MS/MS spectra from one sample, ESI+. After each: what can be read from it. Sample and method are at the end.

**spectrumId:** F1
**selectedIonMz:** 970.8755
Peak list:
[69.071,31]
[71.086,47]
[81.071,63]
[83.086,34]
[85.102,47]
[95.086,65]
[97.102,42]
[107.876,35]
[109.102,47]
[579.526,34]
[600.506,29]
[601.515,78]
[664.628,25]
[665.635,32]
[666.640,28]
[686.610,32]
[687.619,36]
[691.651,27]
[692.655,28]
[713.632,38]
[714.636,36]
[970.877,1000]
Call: Ion formula probably C60H117NNaO6+. This ion alone may not settle the call. Elutes at 1536 s. Collision energy 27.5.
Peak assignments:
- 970.877: precursor
- 692.655: C42H87NNaO4+
- 686.610: C42H81NNaO4+
- 666.640: C42H84NO4+
- 664.628: C42H82NO4+
- 109.102: C8H13+
- 97.102: C7H13+
- 95.086: C7H11+
- 85.102: C6H13+
- 83.086: C6H11+
- 81.071: C6H9+
- 71.086: C5H11+
- 69.071: C5H9+

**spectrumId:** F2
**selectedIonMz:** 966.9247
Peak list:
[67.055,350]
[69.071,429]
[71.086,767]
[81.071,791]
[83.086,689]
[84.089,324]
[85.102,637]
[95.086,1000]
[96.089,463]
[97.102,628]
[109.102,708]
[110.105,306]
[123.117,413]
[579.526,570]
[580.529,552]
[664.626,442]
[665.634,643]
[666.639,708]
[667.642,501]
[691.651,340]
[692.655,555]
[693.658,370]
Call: Low-mass fragments fit 123.117 C9H15+, 109.102 C8H13+, 97.102 C7H13+, 95.086 C7H11+, 85.102 C6H13+, 83.086 C6H11+, 81.071 C6H9+, 71.086 C5H11+, 69.071 C5H9+, 67.055 C5H7+. Elutes at 1537 s. Collision energy 27.5.

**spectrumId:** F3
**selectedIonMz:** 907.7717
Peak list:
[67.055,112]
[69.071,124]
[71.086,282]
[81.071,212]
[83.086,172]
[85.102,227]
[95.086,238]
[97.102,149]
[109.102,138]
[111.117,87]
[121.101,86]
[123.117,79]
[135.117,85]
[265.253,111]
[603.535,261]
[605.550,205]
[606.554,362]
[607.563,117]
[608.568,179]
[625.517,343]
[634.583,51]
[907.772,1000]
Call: The ion is C57H104NaO6+. The spectrum may be mixed. Elutes at 1545 s. Collision energy 27.5.
Peak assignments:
- 907.772: precursor
- 605.550: C37H74NaO4+
- 265.253: C18H33O+
- 123.117: C9H15+
- 111.117: C8H15+
- 109.102: C8H13+
- 97.102: C7H13+
- 95.086: C7H11+
- 85.102: C6H13+
- 83.086: C6H11+
- 81.071: C6H9+
- 71.086: C5H11+
- 69.071: C5H9+
- 67.055: C5H7+

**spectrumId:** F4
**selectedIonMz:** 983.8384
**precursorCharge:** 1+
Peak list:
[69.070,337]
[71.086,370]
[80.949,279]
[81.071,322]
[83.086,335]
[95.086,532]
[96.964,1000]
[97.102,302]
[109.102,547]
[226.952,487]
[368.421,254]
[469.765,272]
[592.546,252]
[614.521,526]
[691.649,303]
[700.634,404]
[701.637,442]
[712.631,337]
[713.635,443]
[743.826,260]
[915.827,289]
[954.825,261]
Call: The ion is C61H116KO6+. This ion alone may not settle the call. Elutes at 1543 s. Collision energy 27.5.

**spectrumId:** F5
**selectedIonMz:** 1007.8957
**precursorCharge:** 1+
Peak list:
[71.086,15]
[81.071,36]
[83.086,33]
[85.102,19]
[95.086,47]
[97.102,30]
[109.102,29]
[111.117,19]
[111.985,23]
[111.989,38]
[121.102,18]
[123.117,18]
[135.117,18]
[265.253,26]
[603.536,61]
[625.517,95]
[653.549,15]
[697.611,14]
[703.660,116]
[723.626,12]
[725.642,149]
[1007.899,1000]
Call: The ion is C64H120NaO6+. Elutes at 1544 s. Collision energy 27.5.
Peak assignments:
- 1007.899: precursor
- 697.611: C44H82NaO4+
- 653.549: C41H74NaO4+
- 625.517: C39H70NaO4+
- 265.253: C18H33O+
- 123.117: C9H15+
- 111.117: C8H15+
- 109.102: C8H13+
- 97.102: C7H13+
- 95.086: C7H11+
- 85.102: C6H13+
- 83.086: C6H11+
- 81.071: C6H9+
- 71.086: C5H11+

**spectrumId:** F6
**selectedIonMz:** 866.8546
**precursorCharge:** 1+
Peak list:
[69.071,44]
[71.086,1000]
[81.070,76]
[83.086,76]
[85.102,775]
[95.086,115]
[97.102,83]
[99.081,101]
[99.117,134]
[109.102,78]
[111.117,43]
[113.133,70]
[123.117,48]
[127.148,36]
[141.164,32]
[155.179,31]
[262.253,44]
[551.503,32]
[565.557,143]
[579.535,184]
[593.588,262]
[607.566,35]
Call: Ion formula probably C55H112NO5+. Elutes at 1538 s. Collision energy 27.5.
Peak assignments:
- 593.588: C39H77O3+
- 565.557: C37H73O3+
- 262.253: C18H32N+
- 123.117: C9H15+
- 113.133: C8H17+
- 111.117: C8H15+
- 109.102: C8H13+
- 99.117: C7H15+
- 99.081: C6H11O+
- 97.102: C7H13+
- 95.086: C7H11+
- 85.102: C6H13+
- 83.086: C6H11+
- 81.070: C6H9+
- 71.086: C5H11+
- 69.071: C5H9+

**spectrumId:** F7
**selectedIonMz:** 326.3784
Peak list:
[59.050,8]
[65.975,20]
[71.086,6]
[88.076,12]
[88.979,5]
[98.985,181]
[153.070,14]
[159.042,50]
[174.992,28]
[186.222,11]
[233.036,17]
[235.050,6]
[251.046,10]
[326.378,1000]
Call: Ion formula probably C22H48N+. Elutes at 1539 s. Collision energy 27.5.

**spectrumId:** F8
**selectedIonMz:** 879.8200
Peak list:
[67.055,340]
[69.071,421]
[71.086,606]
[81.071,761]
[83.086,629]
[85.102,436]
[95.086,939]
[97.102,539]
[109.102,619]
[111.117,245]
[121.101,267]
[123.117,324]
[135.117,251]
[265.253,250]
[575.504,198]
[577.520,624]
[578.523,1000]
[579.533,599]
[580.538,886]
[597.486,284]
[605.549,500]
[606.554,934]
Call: Low-mass fragments fit 123.117 C9H15+, 111.117 C8H15+, 109.102 C8H13+, 97.102 C7H13+, 95.086 C7H11+, 85.102 C6H13+, 83.086 C6H11+, 81.071 C6H9+, 71.086 C5H11+, 69.071 C5H9+, 67.055 C5H7+. Elutes at 1541 s. Collision energy 27.5.

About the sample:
Organism: Homo sapiens
Acquired on: Thermo Q Exactive Orbitrap
Sample metadata: clinical group: healthy; material: adipose tissue; extract: hexane phase (neutral lipids); sample source: Abdominal WAT; extraction phase: HEX
Title: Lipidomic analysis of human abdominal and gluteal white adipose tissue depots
